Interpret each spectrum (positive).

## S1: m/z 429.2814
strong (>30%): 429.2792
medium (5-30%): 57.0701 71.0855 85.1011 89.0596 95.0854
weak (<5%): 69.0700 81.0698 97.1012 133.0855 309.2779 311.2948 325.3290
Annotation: C21H42NaO7+; most likely C21H42O7 as [M+Na]+. No structure assigned. This ion alone may not settle the call. Confidence 0.72. It comes off at 430 s.
Peaks: 57.0701: C4H9+; 69.0700: C5H9+; 71.0855: C5H11+; 81.0698: C6H9+; 85.1011: C6H13+; 89.0596: C4H9O2+; 95.0854: C7H11+; 97.1012: C7H13+; 133.0855: C6H13O3+; 309.2779: C20H37O2+; 311.2948: C20H39O2+; 429.2792: precursor

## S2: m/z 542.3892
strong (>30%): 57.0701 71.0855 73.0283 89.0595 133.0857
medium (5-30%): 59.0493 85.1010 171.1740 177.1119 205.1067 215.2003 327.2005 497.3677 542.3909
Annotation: [M+NH4]+ of C26H52O10; a weak lead is CCCCCCCCCCOCCOCCOCCOCCOCCOCCOCCOCC(=O)O or something close to it. A better scan would help confirm this. Confidence 0.54. It comes off at 401 s.
Ranked candidates for C26H52O10 [M+NH4]+: 0.54 CCCCCCCCCCOCCOCCOCCOCCOCCOCCOCCOCC(=O)O; 0.46 none of these
Peaks: 57.0701: C4H9+; 59.0493: C3H7O+; 71.0855: C5H11+; 73.0283: C3H5O2+; 85.1010: C6H13+; 89.0595: C4H9O2+; 133.0857: C6H13O3+; 171.1740: C11H23O+; 177.1119: C8H17O4+; 205.1067: C9H17O5+; 215.2003: C13H27O2+; 327.2005: C14H31O8+; 497.3677: C25H53O9+ (CH3NO lost); 542.3909: precursor

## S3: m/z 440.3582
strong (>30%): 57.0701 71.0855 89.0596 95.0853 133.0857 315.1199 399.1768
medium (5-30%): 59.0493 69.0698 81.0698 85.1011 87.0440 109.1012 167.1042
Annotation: [M+NH4]+ of C22H46O7; a weak lead is CCCCCCCCCCOCCOCCOCCOCCOCCOCCO or something close to it. Class: Organooxygen compounds. Confidence 0.51. It comes off at 399 s.
Ranked candidates for C22H46O7 [M+NH4]+: 0.13 CCCCCCCCCCOCCOCCOCCOCCOCCOCCO; 0.07 CCCCCCCCOCC(C)OCC(C)OCCOCCOCCOCCO (in silico); 0.80 none of these
Peaks: 57.0701: C4H9+; 59.0493: C3H7O+; 69.0698: C5H9+; 71.0855: C5H11+; 81.0698: C6H9+; 85.1011: C6H13+; 87.0440: C4H7O2+; 89.0596: C4H9O2+; 95.0853: C7H11+; 109.1012: C8H13+; 133.0857: C6H13O3+

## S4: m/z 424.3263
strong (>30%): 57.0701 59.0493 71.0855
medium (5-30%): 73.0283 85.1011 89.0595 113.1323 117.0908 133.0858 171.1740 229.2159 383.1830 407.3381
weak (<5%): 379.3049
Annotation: C21H46NO7+; most likely C21H42O7 as [M+NH4]+. No structure assigned. Confidence 0.77. It comes off at 430 s.
Peaks: 57.0701: C4H9+; 59.0493: C3H7O+; 71.0855: C5H11+; 73.0283: C3H5O2+; 85.1011: C6H13+; 89.0595: C4H9O2+; 113.1323: C8H17+; 117.0908: C6H13O2+; 133.0858: C6H13O3+; 171.1740: C11H23O+; 229.2159: C14H29O2+; 379.3049: C20H43O6+ (CH3NO lost)

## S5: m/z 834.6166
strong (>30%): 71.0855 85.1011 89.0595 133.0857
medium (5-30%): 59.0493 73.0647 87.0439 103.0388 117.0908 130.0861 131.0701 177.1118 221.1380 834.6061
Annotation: [M+NH4]+ of C41H84O15; a weak lead is CCCCCCCCCCCCCOCCOCCOCCOCCOCCOCCOCCOCCOCCOCCOCCOCCOCCOCCO or something close to it. Class: Organooxygen compounds. Confidence 0.52. It comes off at 428 s.
Ranked candidates for C41H84O15 [M+NH4]+: 0.15 CCCCCCCCCCCCCOCCOCCOCCOCCOCCOCCOCCOCCOCCOCCOCCOCCOCCOCCO; 0.10 CCCCCCCCCCOCC(C)OCC(C)OCC(C)OCCOCCOCCOCCOCCOCCOCCOCCOCCOCCOCCO (in silico); 0.75 none of these
Peaks: 59.0493: C3H7O+; 71.0855: C5H11+; 73.0647: C4H9O+; 85.1011: C6H13+; 87.0439: C4H7O2+; 89.0595: C4H9O2+; 103.0388: C4H7O3+; 117.0908: C6H13O2+; 131.0701: C6H11O3+; 133.0857: C6H13O3+; 177.1118: C8H17O4+; 221.1380: C10H21O5+; 834.6061: precursor

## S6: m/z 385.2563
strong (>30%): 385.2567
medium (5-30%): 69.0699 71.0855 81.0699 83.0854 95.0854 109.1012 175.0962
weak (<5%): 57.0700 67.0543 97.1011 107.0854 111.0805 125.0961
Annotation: Low-mass fragments fit 125.0961 C8H13O+, 111.0805 C7H11O+, 109.1012 C8H13+, 107.0854 C8H11+, 97.1011 C7H13+, 95.0854 C7H11+, 83.0854 C6H11+, 81.0699 C6H9+, 71.0855 C5H11+, 69.0699 C5H9+, 67.0543 C5H7+, 57.0700 C4H9+. It comes off at 395 s.

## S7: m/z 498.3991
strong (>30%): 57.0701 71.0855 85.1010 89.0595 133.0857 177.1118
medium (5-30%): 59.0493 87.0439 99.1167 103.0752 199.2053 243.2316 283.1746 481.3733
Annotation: [M+NH4]+ of C25H52O8; a weak lead is CCCCCCCCCCCOCCOCCOCCOCCOCCOCCOCCO or something close to it. Class: Organooxygen compounds. Confidence 0.52. It comes off at 417 s.
Ranked candidates for C25H52O8 [M+NH4]+: 0.30 CCCCCCCCCCOCC(C)OCCOCCOCCOCCOCCOCCO; 0.12 CCCCCCCCCCCOCCOCCOCCOCCOCCOCCOCCO; 0.58 none of these
Peaks: 57.0701: C4H9+; 59.0493: C3H7O+; 71.0855: C5H11+; 85.1010: C6H13+; 87.0439: C4H7O2+; 89.0595: C4H9O2+; 99.1167: C7H15+; 103.0752: C5H11O2+; 133.0857: C6H13O3+; 177.1118: C8H17O4+; 199.2053: C13H27O+; 243.2316: C15H31O2+; 283.1746: C12H27O7+; 481.3733: C25H53O8+ (NH3 lost)

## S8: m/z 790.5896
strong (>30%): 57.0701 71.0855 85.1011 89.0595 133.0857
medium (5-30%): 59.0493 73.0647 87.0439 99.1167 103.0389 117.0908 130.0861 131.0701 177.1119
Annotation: C39H84NO14+; most likely C39H80O14 as [M+NH4]+. No structure assigned. Class: Organooxygen compounds. Confidence 0.89. It comes off at 429 s.
Ranked candidates for C39H80O14 [M+NH4]+: 0.26 CCCCCCCCCCCCCOCCOCCOCCOCCOCCOCCOCCOCCOCCOCCOCCOCCOCCO; 0.05 CC(C)CCCCCCCCCCOCCOCCOCCOCCOCCOCCOCCOCCOCCOCCOCCOCCOCCO; 0.69 none of these
Peaks: 57.0701: C4H9+; 59.0493: C3H7O+; 71.0855: C5H11+; 73.0647: C4H9O+; 85.1011: C6H13+; 87.0439: C4H7O2+; 89.0595: C4H9O2+; 99.1167: C7H15+; 103.0389: C4H7O3+; 117.0908: C6H13O2+; 131.0701: C6H11O3+; 133.0857: C6H13O3+; 177.1119: C8H17O4+

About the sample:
Source given for the study: built environment
Instrument: Q Exactive
This injection: extract: 50% ethanol; method: C18 positive ESI Q Exactive Plus; material: metal surface swab; surface location: building_door_handle; setting: office building
Dataset: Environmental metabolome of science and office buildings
